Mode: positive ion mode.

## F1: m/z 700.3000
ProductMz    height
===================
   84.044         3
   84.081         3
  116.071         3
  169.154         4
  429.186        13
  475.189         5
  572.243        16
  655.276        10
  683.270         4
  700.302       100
Best ion formula, uncertain: C29H43N9NaO10+. This ion alone may not settle the call. Confidence 0.80. tR 91 s.
Annotated peaks: 84.044 C4H6NO+ | 84.081 C5H10N+ | 116.071 C5H10NO2+ | 700.302 precursor

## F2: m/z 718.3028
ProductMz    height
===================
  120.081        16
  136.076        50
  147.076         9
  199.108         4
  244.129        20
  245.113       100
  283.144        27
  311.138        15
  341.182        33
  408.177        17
Small ions: 147.076 C5H11N2O3+, 136.076 C8H10NO+, 120.081 C8H10N+. Candidate ion formulas, none certain: C31H48N3O16+, score 0.10. tR 149 s.

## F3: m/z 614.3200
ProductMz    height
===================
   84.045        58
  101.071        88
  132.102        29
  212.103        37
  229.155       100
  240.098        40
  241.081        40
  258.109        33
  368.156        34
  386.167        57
Small ions: 101.071 C4H9N2O+, 84.045 C4H6NO+. tR 97 s.

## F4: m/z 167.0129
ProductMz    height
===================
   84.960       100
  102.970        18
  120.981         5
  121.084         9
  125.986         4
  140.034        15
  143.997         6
Reads as calcium adduct ion (CaC5H7N2O2+). Confidence 0.86. tR 52 s.

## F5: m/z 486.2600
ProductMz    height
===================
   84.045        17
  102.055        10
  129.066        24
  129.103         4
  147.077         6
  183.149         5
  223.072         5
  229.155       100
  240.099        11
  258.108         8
Small ions: 147.077 C5H11N2O3+, 129.066 C5H9N2O2+, 102.055 C4H8NO2+, 84.045 C4H6NO+. Candidate ion formulas, none certain: C26H36N3O6+, score 0.18. tR 88 s.

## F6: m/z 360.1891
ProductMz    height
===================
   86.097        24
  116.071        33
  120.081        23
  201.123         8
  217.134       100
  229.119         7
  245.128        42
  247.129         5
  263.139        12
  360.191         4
Best ion formula, uncertain: C19H26N3O4+. Confidence 0.65. tR 135 s.
Annotated peaks: 86.097 C5H12N+ | 116.071 C5H10NO2+ | 120.081 C8H10N+ | 201.123 C9H17N2O3+ | 217.134 C13H17N2O+ | 229.119 C10H17N2O4+ | 245.128 C14H17N2O2+ | 263.139 C14H19N2O3+ | 360.191 precursor
Structure candidates for C19H25N3O4 [M+H]+, most likely first: Pro-Phe-Pro, O=C(NC(Cc1ccccc1)C(=O)N1CCCC1C(=O)O)C1CCCN1: 0.13 | Phe-Pro-Pro, NC(Cc1ccccc1)C(=O)N1CCCC1C(=O)N1CCCC1C(=O)O: 0.10 | not listed: 0.77

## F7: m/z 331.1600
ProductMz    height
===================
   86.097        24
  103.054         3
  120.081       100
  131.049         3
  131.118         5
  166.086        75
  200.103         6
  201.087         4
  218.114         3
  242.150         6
Possibly a dimer of the ion at 166.086. Small ions: 131.118 C6H15N2O+, 120.081 C8H10N+, 86.097 C5H12N+. tR 33 s.

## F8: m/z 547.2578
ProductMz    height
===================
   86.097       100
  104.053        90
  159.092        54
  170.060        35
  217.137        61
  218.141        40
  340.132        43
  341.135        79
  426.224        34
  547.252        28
Small ions: 159.092 C10H11N2+, 86.097 C5H12N+. tR 121 s.

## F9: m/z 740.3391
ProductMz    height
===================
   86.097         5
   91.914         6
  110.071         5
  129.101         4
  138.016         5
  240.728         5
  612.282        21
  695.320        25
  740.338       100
C34H51N7NaO8S+; most likely C34H51N7O8S as [M+Na]+. No structure assigned. Class: Polypeptides. This ion alone may not settle the call. Confidence 0.87. tR 160 s.
Annotated peaks: 86.097 C5H12N+ | 110.071 C5H8N3+ | 695.320 C33H48N6NaO7S+ | 740.338 precursor

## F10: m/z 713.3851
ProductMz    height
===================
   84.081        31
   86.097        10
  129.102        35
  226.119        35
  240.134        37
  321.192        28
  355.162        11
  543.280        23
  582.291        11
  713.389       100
Small ions: 86.097 C5H12N+, 84.081 C5H10N+. tR 127 s.

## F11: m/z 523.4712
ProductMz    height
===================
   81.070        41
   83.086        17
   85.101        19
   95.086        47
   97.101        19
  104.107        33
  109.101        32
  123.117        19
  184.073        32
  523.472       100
Small ions: 123.117 C9H15+, 109.101 C8H13+, 104.107 C5H14NO+, 97.101 C7H13+, 95.086 C7H11+, 85.101 C6H13+, 83.086 C6H11+, 81.070 C6H9+. tR 313 s.

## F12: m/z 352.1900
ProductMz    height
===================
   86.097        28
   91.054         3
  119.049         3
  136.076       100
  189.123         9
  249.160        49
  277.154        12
Small ions: 136.076 C8H10NO+, 86.097 C5H12N+. Candidate ion formulas, none certain: C14H30N3O5S+, score 0.16. tR 79 s.

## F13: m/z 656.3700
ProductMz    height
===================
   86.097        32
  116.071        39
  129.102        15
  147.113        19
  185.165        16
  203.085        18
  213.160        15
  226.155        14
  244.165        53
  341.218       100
Small ions: 147.113 C6H15N2O2+, 116.071 C5H10NO2+, 86.097 C5H12N+. tR 102 s.

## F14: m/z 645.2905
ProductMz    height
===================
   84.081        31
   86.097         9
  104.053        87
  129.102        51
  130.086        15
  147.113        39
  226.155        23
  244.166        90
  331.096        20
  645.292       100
Small ions: 147.113 C6H15N2O2+, 130.086 C6H12NO2+, 86.097 C5H12N+, 84.081 C5H10N+. tR 111 s.

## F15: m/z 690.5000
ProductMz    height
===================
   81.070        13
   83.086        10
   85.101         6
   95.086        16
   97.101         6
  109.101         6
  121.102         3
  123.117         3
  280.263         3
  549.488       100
Small ions: 109.101 C8H13+, 97.101 C7H13+, 95.086 C7H11+, 85.101 C6H13+, 83.086 C6H11+, 81.070 C6H9+. Candidate ion formulas, none certain: C37H74NO6P2+, score 0.24. tR 289 s.

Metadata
The study covers: Pseudomonas, Bacillus
Mass spectrometer: Q Exactive
Time: 24 h
Medium: LB agar
Data set: Pseud Bac timecourse 2
